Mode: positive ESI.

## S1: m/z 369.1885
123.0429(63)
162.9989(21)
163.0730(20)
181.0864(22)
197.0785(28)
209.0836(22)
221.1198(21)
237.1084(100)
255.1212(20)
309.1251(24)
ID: The ion is C17H30NaO7+. A better scan would help confirm this. RT = 12.9 min

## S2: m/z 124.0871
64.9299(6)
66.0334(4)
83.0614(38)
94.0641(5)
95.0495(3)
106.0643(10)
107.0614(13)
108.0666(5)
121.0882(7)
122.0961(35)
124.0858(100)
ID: Best ion formula, uncertain: C6H10N3+. A better scan would help confirm this. RT = 13.1 min

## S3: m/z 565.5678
80.9491(2)
90.9771(2)
158.9627(2)
281.2952(17) C18H37N2+
282.2801(100) C18H36NO+
283.2838(18)
284.2862(3)
299.3058(21) C18H39N2O+
300.3058(4)
301.3077(2)
309.3261(22) C20H41N2+
310.3105(93) C20H40NO+
311.3151(16)
327.3359(22)
328.3449(8)
563.3218(2)
563.3709(4)
565.5654(8) precursor
ID: [M+H]+ of C36H72N2O2; a weak lead is N-[2-(hexadecanoylamino)ethyl]octadecanamide, CCCCCCCCCCCCCCCCCC(=O)NCCNC(=O)CCCCCCCCCCCCCCC or something close to it. Estimated probability 0.59. RT = 13.1 min.
Candidates for C36H72N2O2 [M+H]+, with the chance of each: N-[2-(hexadecanoylamino)ethyl]octadecanamide, CCCCCCCCCCCCCCCCCC(=O)NCCNC(=O)CCCCCCCCCCCCCCC: 59%; not listed: 41%

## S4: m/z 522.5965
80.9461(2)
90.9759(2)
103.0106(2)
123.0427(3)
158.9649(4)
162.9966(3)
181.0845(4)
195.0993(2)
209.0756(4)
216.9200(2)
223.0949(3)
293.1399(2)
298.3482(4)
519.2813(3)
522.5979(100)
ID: Best ion formula, uncertain: C36H76N+. A better scan would help confirm this. RT = 12.5 min

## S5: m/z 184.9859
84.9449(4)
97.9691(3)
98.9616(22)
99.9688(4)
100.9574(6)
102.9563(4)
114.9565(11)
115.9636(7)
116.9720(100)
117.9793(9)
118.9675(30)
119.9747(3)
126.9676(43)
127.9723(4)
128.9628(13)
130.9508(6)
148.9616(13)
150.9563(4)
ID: Likely inorganic or metal-containing ion. Estimated probability 0.80. RT = 13.2 min

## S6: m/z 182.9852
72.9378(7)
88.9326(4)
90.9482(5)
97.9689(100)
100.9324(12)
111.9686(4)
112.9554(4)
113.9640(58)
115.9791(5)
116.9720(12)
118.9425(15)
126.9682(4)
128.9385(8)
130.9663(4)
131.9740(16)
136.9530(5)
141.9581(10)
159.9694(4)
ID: Likely inorganic or metal-containing ion. Estimated probability 0.80. RT = 13.5 min

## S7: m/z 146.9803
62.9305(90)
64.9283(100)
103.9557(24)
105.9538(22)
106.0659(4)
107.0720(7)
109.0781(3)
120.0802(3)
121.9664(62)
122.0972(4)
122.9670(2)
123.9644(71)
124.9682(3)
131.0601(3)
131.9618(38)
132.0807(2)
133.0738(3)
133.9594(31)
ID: Likely inorganic or metal-containing ion. Estimated probability 0.80. RT = 13.1 min

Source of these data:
Organism: Homo sapiens
MS platform: maXis
Preparation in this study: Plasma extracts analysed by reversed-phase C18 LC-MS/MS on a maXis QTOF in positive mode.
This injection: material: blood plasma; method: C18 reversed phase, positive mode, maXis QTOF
Data set: ONR - Human-Plasma - QTOF
Keywords: human, plasma
